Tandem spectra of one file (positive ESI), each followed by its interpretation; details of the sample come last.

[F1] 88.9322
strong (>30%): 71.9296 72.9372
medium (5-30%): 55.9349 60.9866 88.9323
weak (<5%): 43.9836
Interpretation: Likely inorganic or metal-containing ion. Estimated probability 0.80.

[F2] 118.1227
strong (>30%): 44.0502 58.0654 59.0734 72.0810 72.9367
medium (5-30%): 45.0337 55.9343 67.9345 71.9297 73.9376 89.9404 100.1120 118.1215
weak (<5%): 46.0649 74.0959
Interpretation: [M+H]+ of C6H15NO, probably N,N-Diethylethanolamine, CCN(CC)CCO. Likely class: Organonitrogen compounds. Estimated probability 0.84.
Structure candidates for C6H15NO [M+H]+, most likely first: N,N-Diethylethanolamine, CCN(CC)CCO (0.84); none of these (0.16)

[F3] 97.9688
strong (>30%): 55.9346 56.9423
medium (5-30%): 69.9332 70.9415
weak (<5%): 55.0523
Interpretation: Likely inorganic or metal-containing ion. Estimated probability 0.80.

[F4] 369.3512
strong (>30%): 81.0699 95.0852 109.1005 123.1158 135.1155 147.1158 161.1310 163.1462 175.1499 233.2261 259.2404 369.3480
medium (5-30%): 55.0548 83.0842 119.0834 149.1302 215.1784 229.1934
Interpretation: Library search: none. No formula scored well. Low-mass fragments fit 147.1158 C11H15+, 123.1158 C9H15+, 109.1005 C8H13+, 95.0852 C7H11+, 81.0699 C6H9+, 55.0548 C4H7+.

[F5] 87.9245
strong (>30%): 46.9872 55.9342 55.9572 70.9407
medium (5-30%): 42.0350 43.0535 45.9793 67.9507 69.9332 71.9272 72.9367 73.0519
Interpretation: Likely inorganic or metal-containing ion. Estimated probability 0.80.

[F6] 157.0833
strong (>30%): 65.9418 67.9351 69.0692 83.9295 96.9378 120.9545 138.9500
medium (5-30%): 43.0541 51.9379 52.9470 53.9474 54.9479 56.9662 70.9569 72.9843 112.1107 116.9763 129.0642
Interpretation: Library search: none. No formula scored well. Low-mass fragments fit 43.0541 C3H7+.

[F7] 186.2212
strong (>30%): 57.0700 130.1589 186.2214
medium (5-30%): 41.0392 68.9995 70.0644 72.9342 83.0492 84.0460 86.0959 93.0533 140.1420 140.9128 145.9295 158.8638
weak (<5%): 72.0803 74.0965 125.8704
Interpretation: Best ion formula, uncertain: C12H28N+. This spectrum alone may not be enough to confirm it. Estimated probability 0.84.

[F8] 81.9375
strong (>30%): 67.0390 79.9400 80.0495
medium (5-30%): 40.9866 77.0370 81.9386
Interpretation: Likely inorganic or metal-containing ion. Estimated probability 0.80.

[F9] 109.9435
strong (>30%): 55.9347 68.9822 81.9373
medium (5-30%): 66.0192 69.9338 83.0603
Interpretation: Likely inorganic or metal-containing ion. Estimated probability 0.80.

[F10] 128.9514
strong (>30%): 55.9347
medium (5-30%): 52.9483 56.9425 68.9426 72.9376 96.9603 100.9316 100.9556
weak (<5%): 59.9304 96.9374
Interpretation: Likely inorganic or metal-containing ion. Estimated probability 0.80.

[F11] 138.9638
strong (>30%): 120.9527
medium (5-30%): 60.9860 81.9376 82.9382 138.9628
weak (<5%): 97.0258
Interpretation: Likely inorganic or metal-containing ion. Estimated probability 0.80.

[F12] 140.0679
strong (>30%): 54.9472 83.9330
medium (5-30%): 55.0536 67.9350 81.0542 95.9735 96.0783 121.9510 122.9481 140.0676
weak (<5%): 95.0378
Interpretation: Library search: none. No formula scored well. Losses from the precursor: CO2 to 96.0783. Low-mass fragments fit 55.0536 C4H7+.

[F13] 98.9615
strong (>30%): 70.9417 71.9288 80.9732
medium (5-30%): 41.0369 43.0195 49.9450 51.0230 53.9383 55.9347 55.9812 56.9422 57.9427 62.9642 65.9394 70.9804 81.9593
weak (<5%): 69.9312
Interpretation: Likely inorganic or metal-containing ion. Estimated probability 0.80.

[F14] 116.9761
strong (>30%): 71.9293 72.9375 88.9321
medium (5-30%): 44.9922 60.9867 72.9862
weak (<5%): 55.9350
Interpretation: Likely inorganic or metal-containing ion. Estimated probability 0.80.

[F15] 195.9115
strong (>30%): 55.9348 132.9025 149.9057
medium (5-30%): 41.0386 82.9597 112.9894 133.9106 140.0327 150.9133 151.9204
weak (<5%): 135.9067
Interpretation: Likely inorganic or metal-containing ion. Estimated probability 0.80.

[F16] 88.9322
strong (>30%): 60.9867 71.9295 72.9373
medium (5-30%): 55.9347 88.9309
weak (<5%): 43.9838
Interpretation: Likely inorganic or metal-containing ion. Estimated probability 0.80.

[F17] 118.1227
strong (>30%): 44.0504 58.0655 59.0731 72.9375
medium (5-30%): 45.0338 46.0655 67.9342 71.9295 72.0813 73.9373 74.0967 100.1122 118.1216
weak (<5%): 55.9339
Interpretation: [M+H]+ of C6H15NO, probably N,N-Diethylethanolamine, CCN(CC)CCO. Likely class: Organonitrogen compounds. Estimated probability 0.84.
Structure candidates for C6H15NO [M+H]+, most likely first: N,N-Diethylethanolamine, CCN(CC)CCO (0.84); none of these (0.16)

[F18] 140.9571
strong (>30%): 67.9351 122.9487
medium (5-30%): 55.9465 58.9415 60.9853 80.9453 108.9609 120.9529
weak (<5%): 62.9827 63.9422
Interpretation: Likely inorganic or metal-containing ion. Estimated probability 0.80.

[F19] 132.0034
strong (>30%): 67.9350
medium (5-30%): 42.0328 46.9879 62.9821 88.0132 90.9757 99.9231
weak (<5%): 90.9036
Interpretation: Likely inorganic or metal-containing ion. Estimated probability 0.80.

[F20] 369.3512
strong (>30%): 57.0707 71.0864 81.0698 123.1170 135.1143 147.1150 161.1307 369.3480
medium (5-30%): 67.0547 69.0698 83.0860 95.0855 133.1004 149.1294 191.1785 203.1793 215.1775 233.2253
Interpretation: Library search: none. No formula scored well. Low-mass fragments fit 133.1004 C10H13+, 123.1170 C9H15+, 95.0855 C7H11+, 83.0860 C6H11+, 81.0698 C6H9+, 69.0698 C5H9+, 67.0547 C5H7+.

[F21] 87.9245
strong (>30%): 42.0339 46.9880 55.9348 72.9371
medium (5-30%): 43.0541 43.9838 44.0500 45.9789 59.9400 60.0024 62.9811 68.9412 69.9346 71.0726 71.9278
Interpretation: Likely inorganic or metal-containing ion. Estimated probability 0.80.

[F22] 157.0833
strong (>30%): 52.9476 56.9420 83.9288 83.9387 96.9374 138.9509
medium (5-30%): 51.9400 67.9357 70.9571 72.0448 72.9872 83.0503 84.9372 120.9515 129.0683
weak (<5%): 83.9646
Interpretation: Likely inorganic or metal-containing ion. Estimated probability 0.80.

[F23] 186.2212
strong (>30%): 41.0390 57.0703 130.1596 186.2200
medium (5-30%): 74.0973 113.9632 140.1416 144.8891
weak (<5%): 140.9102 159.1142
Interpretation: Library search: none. No formula scored well. Low-mass fragments fit 57.0703 C4H9+.

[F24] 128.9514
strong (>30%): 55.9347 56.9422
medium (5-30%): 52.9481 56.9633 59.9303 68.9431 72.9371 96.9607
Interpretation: Likely inorganic or metal-containing ion. Estimated probability 0.80.

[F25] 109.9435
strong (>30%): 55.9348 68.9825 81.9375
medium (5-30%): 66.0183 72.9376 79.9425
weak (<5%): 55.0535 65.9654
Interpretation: Likely inorganic or metal-containing ion. Estimated probability 0.80.

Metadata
Species: Homo sapiens
Instrument: 6545 Q-TOF LC/MS
Study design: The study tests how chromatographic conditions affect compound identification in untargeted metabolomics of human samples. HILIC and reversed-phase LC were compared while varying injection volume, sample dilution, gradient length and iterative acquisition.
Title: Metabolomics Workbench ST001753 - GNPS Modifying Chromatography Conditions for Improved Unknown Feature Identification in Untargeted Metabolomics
Tags: GNPS
